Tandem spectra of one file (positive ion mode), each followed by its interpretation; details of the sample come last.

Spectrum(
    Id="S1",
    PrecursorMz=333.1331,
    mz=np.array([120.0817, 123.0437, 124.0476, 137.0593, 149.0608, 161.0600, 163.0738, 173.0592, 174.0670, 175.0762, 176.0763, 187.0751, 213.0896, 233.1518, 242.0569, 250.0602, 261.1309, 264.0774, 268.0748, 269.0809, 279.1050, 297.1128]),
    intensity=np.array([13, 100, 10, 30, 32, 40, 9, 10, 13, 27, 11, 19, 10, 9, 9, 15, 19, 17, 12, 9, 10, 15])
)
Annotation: Precursor loses 2 H2O to 297.1128, C6H10O4 to 187.0751. By mass alone: 120.0817 C8H10N+. RT = 160 s

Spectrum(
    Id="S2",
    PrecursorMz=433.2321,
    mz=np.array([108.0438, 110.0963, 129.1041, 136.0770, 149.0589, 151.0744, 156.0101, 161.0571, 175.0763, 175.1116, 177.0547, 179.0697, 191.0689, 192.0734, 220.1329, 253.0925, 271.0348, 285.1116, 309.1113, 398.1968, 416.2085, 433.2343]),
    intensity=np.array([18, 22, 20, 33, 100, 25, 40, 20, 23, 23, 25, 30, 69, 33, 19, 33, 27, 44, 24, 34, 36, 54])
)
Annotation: Ion formula probably C23H33N2O6+. RT = 159 s.
Peak formulas, by exact mass: 108.0438 = C6H6NO+; 110.0963 = C7H12N+; 149.0589 = C9H9O2+; 151.0744 = C9H11O2+; 175.0763 = C11H11O2+; 175.1116 = C12H15O+; 177.0547 = C10H9O3+; 179.0697 = C10H11O3+; 191.0689 = C11H11O3+; 220.1329 = C13H18NO2+; 253.0925 = C12H15NO5+•; 285.1116 = C17H17O4+ loss of C6H16N2O2; 398.1968 = C23H28NO5+ loss of H2O + NH3; 416.2085 = C23H30NO6+ loss of NH3; 433.2343 = C23H33N2O6+ precursor

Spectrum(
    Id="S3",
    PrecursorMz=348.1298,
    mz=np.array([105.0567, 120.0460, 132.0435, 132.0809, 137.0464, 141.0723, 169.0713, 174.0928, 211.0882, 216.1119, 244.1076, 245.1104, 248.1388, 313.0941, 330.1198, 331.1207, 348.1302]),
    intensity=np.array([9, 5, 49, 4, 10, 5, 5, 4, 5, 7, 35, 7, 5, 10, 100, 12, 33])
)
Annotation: Precursor loses H2O to 330.1198, H2O + NH3 to 313.0941. RT = 141 s

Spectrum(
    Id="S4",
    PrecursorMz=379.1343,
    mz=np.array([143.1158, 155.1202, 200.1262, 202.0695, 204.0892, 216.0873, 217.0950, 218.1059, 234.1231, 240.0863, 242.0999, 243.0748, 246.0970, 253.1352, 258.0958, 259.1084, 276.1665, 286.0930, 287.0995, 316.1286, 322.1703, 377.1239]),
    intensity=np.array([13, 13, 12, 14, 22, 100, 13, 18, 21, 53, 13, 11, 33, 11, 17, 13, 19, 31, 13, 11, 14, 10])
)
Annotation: No annotation. RT = 132 s

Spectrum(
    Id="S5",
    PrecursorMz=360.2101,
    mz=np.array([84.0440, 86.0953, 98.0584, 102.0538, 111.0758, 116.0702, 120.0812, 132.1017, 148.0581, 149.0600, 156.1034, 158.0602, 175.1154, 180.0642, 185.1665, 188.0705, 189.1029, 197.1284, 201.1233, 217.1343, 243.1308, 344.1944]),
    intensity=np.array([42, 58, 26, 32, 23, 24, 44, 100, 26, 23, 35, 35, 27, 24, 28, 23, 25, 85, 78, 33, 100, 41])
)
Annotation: C16H30N3O6+; most likely C16H29N3O6 as [M+H]+. No structure assigned. A better scan would help confirm this. RT = 162 s.
Peak formulas, by exact mass: 84.0440 = C4H6NO+; 86.0953 = C5H12N+; 102.0538 = C4H8NO2+; 116.0702 = C5H10NO2+; 120.0812 = C8H10N+; 132.1017 = C6H14NO2+; 149.0600 = C9H9O2+; 158.0602 = C10H8NO+; 180.0642 = C9H10NO3+ loss of C7H20N2O3; 188.0705 = C11H10NO2+ loss of C5H20N2O4; 189.1029 = C11H13N2O+ loss of C5H17NO5; 197.1284 = C10H17N2O2+ loss of C6H13NO4; 201.1233 = C9H17N2O3+ loss of C7H13NO3; 217.1343 = C13H17N2O+ loss of C3H13NO5; 344.1944 = C16H28N2O6+•

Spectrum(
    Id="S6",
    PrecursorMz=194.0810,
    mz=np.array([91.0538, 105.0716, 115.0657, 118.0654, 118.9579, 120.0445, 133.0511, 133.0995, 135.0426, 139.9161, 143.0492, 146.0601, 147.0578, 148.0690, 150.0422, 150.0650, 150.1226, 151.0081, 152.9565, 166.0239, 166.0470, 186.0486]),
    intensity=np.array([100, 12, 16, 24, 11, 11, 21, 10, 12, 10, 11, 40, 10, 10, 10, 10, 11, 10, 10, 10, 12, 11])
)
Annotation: C10H12NO3+; most likely C10H11NO3 as [M+H]+. No structure assigned. RT = 126 s.
Chance of each structure for C10H11NO3 [M+H]+: 4-Hydroxy-5-phenyltetrahydro-1,3-oxazin-2-one, O=C1NC(O)C(c2ccccc2)CO1 (0.06); Phenylacetylglycine, O=C(O)CNC(=O)Cc1ccccc1 (0.04); other (0.90)
Peak formulas, by exact mass: 91.0538 = C7H7+ loss of C3H5NO3; 118.0654 = C8H8N+ loss of C2H4O3; 120.0445 = C7H6NO+ loss of C3H6O2; 133.0511 = C8H7NO+•; 146.0601 = C9H8NO+ loss of CH4O2

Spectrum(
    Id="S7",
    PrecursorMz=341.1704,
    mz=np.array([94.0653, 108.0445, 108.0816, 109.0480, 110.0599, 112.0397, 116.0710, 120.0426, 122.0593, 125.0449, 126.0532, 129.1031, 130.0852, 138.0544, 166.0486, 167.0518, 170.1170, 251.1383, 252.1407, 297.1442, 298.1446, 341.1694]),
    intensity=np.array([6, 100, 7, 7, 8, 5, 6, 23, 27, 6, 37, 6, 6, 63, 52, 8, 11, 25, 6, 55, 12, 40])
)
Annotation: By mass alone: 129.1031 C6H13N2O+, 116.0710 C5H10NO2+, 112.0397 C5H6NO2+, 108.0816 C7H10N+, 94.0653 C6H8N+. RT = 144 s

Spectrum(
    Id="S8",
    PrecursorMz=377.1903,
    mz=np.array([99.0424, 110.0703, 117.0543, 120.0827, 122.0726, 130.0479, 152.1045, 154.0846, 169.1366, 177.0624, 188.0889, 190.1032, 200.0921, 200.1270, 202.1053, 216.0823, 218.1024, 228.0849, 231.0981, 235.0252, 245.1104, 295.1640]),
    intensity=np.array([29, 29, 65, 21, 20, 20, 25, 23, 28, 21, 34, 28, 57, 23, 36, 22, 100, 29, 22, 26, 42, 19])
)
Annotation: By mass alone: 117.0543 C5H9O3+. RT = 139 s

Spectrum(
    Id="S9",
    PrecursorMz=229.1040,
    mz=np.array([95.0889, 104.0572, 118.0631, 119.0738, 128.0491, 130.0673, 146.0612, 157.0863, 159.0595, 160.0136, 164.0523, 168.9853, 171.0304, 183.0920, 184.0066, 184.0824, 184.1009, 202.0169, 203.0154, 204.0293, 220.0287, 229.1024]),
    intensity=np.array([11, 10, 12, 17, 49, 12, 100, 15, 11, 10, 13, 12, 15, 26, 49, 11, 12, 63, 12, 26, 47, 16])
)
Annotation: Precursor loses CH3NO to 184.0824. RT = 151 s

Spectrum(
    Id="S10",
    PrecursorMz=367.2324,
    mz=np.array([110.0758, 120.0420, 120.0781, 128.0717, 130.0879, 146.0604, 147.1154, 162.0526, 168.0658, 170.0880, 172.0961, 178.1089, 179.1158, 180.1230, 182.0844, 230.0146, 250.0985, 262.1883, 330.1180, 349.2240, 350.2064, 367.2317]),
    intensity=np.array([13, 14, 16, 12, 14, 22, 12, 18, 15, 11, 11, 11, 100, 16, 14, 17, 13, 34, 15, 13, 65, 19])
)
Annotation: Ion formula probably C18H31N4O4+. RT = 151 s.
Peak formulas, by exact mass: 146.0604 = C9H8NO+; 162.0526 = C7H6N4O+•; 168.0658 = C8H10NO3+ loss of C10H21N3O; 172.0961 = C8H14NO3+ loss of C10H17N3O; 178.1089 = C10H14N2O+•; 180.1230 = C7H18NO4+ loss of C11H13N3; 182.0844 = C12H10N2+•; 349.2240 = C18H29N4O3+ loss of H2O; 350.2064 = C18H28N3O4+ loss of NH3; 367.2317 = C18H31N4O4+ precursor

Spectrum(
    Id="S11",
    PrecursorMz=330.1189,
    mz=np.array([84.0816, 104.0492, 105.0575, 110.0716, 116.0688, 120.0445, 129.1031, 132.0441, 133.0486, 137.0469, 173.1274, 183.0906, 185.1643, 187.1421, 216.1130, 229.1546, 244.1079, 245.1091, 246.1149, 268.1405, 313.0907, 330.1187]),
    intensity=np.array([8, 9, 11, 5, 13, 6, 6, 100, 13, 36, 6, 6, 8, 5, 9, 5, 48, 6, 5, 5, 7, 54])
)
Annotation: Ion formula probably C15H16N5O4+. A better scan would help confirm this. RT = 142 s.
Peak formulas, by exact mass: 84.0816 = C5H10N+; 104.0492 = C7H6N+; 105.0575 = C7H7N+•; 110.0716 = C5H8N3+; 120.0445 = C7H6NO+; 132.0441 = C8H6NO+ loss of C7H10N4O3; 137.0469 = C7H7NO2+•; 183.0906 = C12H11N2+ loss of C3H5N3O4; 216.1130 = C12H14N3O+ loss of C3H2N2O3; 244.1079 = C13H14N3O2+ loss of C2H2N2O2; 313.0907 = C15H13N4O4+ loss of NH3; 330.1187 = C15H16N5O4+ precursor

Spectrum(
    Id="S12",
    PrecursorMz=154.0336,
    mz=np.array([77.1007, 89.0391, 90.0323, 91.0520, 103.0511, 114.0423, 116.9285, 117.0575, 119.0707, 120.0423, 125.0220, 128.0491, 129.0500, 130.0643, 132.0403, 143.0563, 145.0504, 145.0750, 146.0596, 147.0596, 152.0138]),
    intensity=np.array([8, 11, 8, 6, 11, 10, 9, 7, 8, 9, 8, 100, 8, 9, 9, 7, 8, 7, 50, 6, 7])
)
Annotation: By mass alone: 89.0391 C7H5+. RT = 147 s

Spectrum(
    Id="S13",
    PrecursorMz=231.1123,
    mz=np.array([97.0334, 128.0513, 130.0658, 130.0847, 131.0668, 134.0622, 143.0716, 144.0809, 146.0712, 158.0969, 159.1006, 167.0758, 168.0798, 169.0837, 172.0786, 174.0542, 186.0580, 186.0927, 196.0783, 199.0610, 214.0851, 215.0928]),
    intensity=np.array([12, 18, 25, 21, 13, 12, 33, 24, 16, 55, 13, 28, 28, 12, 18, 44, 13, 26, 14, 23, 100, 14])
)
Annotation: C13H15N2O2+; most likely C13H14N2O2 as [M+H]+. No structure assigned. RT = 140 s.
Peak formulas, by exact mass: 130.0658 = C9H8N+ loss of C4H7NO2; 144.0809 = C10H10N+ loss of C3H5NO2; 158.0969 = C11H12N+ loss of C2H3NO2; 168.0798 = C12H10N+ loss of CH5NO2; 174.0542 = C10H8NO2+ loss of C3H7N; 214.0851 = C13H12NO2+ loss of NH3; 215.0928 = C13H13NO2+•

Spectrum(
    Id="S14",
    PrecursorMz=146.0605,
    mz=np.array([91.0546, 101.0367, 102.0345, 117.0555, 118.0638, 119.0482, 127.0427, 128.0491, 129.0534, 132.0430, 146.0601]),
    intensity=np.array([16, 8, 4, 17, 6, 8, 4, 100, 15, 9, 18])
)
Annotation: Ion formula C9H8NO+; adduct and structure open. A better scan would help confirm this. RT = 152 s.
Peak formulas, by exact mass: 91.0546 = C7H7+ loss of C2HNO; 102.0345 = C7H4N+ loss of C2H4O; 119.0482 = C8H7O+ loss of HCN; 128.0491 = C9H6N+ loss of H2O; 146.0601 = C9H8NO+ precursor

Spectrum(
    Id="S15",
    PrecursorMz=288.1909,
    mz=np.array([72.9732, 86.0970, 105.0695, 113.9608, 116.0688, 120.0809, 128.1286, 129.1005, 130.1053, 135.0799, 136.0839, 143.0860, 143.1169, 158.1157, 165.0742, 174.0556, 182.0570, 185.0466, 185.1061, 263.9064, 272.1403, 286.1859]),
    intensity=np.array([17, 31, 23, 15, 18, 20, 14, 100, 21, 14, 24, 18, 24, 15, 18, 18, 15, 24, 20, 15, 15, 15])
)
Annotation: Ion formula C13H26N3O4+; adduct and structure open. A better scan would help confirm this. RT = 140 s

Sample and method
Sample origin: Mus musculus
Instrument: maXis
Sample metadata: material: feces; treatment stage: Post-treatment; treatment: drinking water only (control); method: C18 reverse phase, positive ESI LC-MS/MS; time: day after treatment: d14
